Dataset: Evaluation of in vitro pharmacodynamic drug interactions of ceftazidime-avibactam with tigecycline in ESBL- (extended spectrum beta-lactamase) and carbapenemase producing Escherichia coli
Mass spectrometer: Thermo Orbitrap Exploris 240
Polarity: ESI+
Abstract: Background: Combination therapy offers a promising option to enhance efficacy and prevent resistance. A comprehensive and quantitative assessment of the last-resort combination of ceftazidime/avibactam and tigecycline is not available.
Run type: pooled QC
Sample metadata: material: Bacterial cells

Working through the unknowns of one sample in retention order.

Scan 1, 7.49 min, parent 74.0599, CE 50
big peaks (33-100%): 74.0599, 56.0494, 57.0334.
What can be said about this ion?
Composition C3H8NO+; not identified further. Possibly formed in the source. Estimated probability 1.00.
Fragment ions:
56.0494 C3H6N+
57.0334 C3H5O+
74.0599 C3H8NO+ precursor

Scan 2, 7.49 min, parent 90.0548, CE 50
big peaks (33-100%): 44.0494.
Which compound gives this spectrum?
Composition C3H8NO2+; not identified further. A better scan would help confirm this. Estimated probability 0.98.
Fragment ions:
44.0494 C2H6N+
Candidates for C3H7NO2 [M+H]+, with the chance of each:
10% Alanine, CC(N)C(=O)O
4% Sarcosine, CNCC(=O)O
3% beta-Alanine, NCCC(=O)O
83% other

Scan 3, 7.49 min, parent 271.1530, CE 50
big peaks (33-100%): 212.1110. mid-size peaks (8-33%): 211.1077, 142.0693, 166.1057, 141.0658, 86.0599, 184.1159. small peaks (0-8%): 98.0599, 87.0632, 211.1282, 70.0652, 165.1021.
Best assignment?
Small ions: 98.0599 C5H8NO+, 86.0599 C4H8NO+. No formula scored well. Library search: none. The spectrum may be mixed.

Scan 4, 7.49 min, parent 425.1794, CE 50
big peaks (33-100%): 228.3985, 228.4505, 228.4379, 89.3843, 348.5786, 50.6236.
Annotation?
Ion formula probably C17H30KN4O6+. Another ion of the same compound would help confirm this. Much of the strong signal is not assigned to this ion.

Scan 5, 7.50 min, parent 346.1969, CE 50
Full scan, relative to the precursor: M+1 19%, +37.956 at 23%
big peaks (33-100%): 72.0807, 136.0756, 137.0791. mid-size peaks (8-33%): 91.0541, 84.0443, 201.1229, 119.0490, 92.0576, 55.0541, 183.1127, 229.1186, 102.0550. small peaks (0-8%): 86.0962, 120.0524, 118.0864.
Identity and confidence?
Tentatively Glu-Val-Val, CC(C)C(NC(=O)C(NC(=O)C(N)CCC(=O)O)C(C)C)C(=O)O or a related isomer (C15H27N3O6, [M+H]+). Estimated probability 0.51.
Fragment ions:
55.0541 C4H7+
72.0807 C4H10N+
84.0443 C4H6NO+
86.0962 C5H12N+
91.0541 C7H7+
102.0550 C4H8NO2+
118.0864 C5H12NO2+
119.0490 C8H7O+
136.0756 C8H10NO+
183.1127 C9H15N2O2+
201.1229 C9H17N2O3+
229.1186 C10H17N2O4+
Candidates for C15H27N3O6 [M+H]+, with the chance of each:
9% Glu-Val-Val, CC(C)C(NC(=O)C(NC(=O)C(N)CCC(=O)O)C(C)C)C(=O)O
8% Val-Glu-Val, CC(C)C(N)C(=O)NC(CCC(=O)O)C(=O)NC(C(=O)O)C(C)C
4% Val-Val-Glu, CC(C)C(N)C(=O)NC(C(=O)NC(CCC(=O)O)C(=O)O)C(C)C
79% other

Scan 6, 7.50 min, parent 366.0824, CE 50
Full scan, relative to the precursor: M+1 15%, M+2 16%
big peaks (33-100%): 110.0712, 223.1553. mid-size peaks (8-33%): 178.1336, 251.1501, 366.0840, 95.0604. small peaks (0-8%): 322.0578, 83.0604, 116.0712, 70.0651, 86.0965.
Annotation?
Small ions: 110.0712 C5H8N3+, 95.0604 C5H7N2+, 83.0604 C4H7N2+. Commonly read as 110.0712 (histidine immonium), though other structures fit. No formula scored well. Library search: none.

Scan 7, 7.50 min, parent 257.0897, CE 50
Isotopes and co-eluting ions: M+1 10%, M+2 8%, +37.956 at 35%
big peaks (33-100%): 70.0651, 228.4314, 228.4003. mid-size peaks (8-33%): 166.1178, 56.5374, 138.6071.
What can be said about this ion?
Ion formula probably C9H18KN2O4+. Another ion of the same compound would help confirm this. Much of the strong signal is not assigned to this ion.

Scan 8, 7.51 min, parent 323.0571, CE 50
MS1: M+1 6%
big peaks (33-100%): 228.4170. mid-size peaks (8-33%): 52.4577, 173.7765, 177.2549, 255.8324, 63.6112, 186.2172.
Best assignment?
Composition C11H16KN4O3S+; not identified further. Another ion of the same compound would help confirm this. Much of the strong signal is not assigned to this ion.

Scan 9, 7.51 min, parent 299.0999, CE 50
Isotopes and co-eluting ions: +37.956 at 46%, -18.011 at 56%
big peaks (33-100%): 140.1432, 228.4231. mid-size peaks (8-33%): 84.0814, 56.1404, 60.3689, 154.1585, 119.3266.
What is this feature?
Likely formula C11H20N2O5 ([M+K]+, ion C11H20KN2O5+). Likely class: Carboxylic acids and derivatives. Another ion of the same compound would help confirm this. Estimated probability 0.83.
Fragment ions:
84.0814 C5H10N+
140.1432 C9H18N+

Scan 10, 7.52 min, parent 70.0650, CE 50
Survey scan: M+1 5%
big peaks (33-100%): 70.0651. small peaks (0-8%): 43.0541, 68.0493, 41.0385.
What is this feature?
Composition C4H8N+; not identified further. Possibly formed in the source. Estimated probability 0.99.
Fragment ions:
41.0385 C3H5+
43.0541 C3H7+
70.0651 C4H8N+ precursor

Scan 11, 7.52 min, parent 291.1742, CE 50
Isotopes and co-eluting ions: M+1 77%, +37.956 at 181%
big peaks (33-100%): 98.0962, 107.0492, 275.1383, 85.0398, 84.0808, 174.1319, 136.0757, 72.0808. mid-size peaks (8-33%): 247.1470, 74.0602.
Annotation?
Tentatively Thr-Val-Ala, CC(NC(=O)C(NC(=O)C(N)C(C)O)C(C)C)C(=O)O or a related isomer (C12H23N3O5, [M+H]+). The selected precursor is its M+1 isotope peak. Estimated probability 0.56.

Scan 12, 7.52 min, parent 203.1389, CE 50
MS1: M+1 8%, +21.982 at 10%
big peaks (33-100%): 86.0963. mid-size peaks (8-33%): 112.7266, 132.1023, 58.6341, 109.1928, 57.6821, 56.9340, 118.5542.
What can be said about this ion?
Tentatively Ala-Leu, CC(C)CC(NC(=O)C(C)N)C(=O)O or a related isomer (C9H18N2O3, [M+H]+). Likely class: Carboxylic acids and derivatives. Estimated probability 0.53.
Fragment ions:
86.0963 C5H12N+
132.1023 C6H14NO2+
Candidates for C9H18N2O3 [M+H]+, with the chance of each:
43% Ala-Leu, CC(C)CC(NC(=O)C(C)N)C(=O)O
5% Ala-Ile, CCC(C)C(NC(=O)C(C)N)C(=O)O
5% Leu-ala, CC(C)CC(N)C(=O)NC(C)C(=O)O
4% H-Beta-Ala-Leu-OH, CC(C)CC(NC(=O)CCN)C(=O)O
43% other

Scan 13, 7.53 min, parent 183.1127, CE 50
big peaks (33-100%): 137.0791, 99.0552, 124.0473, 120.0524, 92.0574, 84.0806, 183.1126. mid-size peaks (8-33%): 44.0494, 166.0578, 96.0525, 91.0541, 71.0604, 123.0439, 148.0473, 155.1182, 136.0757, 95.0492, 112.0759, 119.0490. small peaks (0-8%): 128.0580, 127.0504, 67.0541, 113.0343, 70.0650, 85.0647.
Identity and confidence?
Composition C9H15N2O2+; not identified further. Estimated probability 0.94. The spectrum may be mixed.
Fragment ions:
44.0494 C2H6N+
67.0541 C5H7+
70.0650 C4H8N+
71.0604 C3H7N2+
84.0806 C5H10N+
85.0647 C5H9O+
91.0541 C7H7+
95.0492 C6H7O+
99.0552 C4H7N2O+
112.0759 C6H10NO+
113.0343 C4H5N2O2+
119.0490 C8H7O+
123.0439 C7H7O2+
127.0504 C5H7N2O2+
136.0757 C8H10NO+
155.1182 C8H15N2O+
183.1126 C9H15N2O2+ precursor

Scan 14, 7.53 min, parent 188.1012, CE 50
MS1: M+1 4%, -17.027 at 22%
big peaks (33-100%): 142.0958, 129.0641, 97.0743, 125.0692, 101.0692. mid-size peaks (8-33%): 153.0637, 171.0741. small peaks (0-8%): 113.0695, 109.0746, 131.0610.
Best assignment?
Neutral losses: NH3 to 171.0741, H2O + NH3 to 153.0637, CH2O2 to 142.0958. No formula scored well. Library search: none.

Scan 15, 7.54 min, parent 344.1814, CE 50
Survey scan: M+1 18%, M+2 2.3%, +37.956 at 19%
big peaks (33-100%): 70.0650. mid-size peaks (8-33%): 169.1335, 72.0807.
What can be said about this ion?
[M+H]+ of C15H25N3O6; probably Pro-Val-Glu, CC(C)C(NC(=O)C1CCCN1)C(=O)NC(CCC(=O)O)C(=O)O or a near isomer. Estimated probability 0.73.
Fragment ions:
70.0650 C4H8N+
72.0807 C4H10N+
169.1335 C9H17N2O+
Candidates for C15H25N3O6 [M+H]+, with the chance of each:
73% Pro-Val-Glu, CC(C)C(NC(=O)C1CCCN1)C(=O)NC(CCC(=O)O)C(=O)O
27% other

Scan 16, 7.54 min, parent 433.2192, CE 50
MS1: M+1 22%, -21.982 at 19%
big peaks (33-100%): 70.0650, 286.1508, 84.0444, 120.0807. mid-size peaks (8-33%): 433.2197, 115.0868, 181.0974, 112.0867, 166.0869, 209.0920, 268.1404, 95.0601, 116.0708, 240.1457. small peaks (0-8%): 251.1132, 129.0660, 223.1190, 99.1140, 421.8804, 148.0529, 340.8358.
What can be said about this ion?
Likely formula C20H28N6O5 ([M+H]+, ion C20H29N6O5+). Likely class: Polypeptides. Estimated probability 0.87.
Fragment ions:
70.0650 C4H8N+
84.0444 C4H6NO+
95.0601 C5H7N2+
112.0867 C5H10N3+
115.0868 C5H11N2O+
116.0708 C5H10NO2+
120.0807 C8H10N+
129.0660 C5H9N2O2+
166.0869 C9H12NO2+
181.0974 C9H13N2O2+
209.0920 C10H13N2O3+
223.1190 C10H15N4O2+
240.1457 C10H18N5O2+
251.1132 C11H15N4O3+
268.1404 C11H18N5O3+
286.1508 C11H20N5O4+
433.2197 C20H29N6O5+ precursor
Candidates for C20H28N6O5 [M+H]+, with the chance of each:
13% N=C(N)NCCCC(NC(=O)C1CCC(=O)N1)C(=O)NC(Cc1ccccc1)C(=O)O (in silico)
87% other

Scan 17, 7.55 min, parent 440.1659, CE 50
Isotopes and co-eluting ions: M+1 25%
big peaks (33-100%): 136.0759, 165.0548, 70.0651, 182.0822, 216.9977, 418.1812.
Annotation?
Likely formula C19H25N3O9 ([M+H]+, ion C19H26N3O9+). Estimated probability 0.70.
Fragment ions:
70.0651 C4H8N+
136.0759 C8H10NO+
165.0548 C9H9O3+
216.9977 C7H5O8+
Candidates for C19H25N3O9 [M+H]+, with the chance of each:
15% Glu-Glu-Tyr, NC(CCC(=O)O)C(=O)NC(CCC(=O)O)C(=O)NC(Cc1ccc(O)cc1)C(=O)O
85% other

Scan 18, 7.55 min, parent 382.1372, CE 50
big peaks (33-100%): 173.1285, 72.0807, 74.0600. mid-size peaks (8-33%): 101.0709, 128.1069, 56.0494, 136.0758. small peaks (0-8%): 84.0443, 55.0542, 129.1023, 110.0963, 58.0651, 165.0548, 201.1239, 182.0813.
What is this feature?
Tentatively Pro-Val-Glu, CC(C)C(NC(=O)C1CCCN1)C(=O)NC(CCC(=O)O)C(=O)O or a related isomer (C15H25N3O6, [M+K]+). Another ion of the same compound would help confirm this. Estimated probability 0.68. The spectrum may be mixed.
Fragment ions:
55.0542 C4H7+
56.0494 C3H6N+
58.0651 C3H8N+
72.0807 C4H10N+
74.0600 C3H8NO+
84.0443 C4H6NO+
101.0709 C4H9N2O+
110.0963 C7H12N+
128.1069 C7H14NO+
129.1023 C6H13N2O+
136.0758 C8H10NO+
165.0548 C9H9O3+
173.1285 C8H17N2O2+
182.0813 C9H12NO3+
201.1239 C9H17N2O3+

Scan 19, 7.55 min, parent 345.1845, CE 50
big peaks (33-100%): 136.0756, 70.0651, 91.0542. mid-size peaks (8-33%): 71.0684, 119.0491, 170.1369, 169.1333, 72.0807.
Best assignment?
Likely formula C15H25N3O6 ([M+H]+, ion C15H26N3O6+). The selected precursor is its M+1 isotope peak. Estimated probability 0.90. The spectrum may be mixed.
